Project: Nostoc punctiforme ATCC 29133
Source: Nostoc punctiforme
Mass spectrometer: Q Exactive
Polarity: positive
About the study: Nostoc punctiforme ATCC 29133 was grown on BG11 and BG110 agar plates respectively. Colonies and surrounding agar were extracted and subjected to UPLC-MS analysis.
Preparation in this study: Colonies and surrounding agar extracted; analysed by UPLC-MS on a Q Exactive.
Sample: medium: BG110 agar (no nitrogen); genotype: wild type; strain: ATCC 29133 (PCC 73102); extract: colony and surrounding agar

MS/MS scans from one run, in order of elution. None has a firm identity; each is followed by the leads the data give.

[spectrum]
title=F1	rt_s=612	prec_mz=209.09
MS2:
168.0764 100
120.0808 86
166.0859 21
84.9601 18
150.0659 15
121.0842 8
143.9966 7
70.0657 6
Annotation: Low-mass fragments fit 168.0764 C7H10N3O2+, 150.0659 C7H8N3O+, 70.0657 C4H8N+.

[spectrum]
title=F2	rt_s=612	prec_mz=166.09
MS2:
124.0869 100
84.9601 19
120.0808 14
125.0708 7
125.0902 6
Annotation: Not annotated.

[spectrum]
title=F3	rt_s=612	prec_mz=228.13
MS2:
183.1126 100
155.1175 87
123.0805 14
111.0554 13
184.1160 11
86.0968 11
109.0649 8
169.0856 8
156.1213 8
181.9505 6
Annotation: Not annotated.
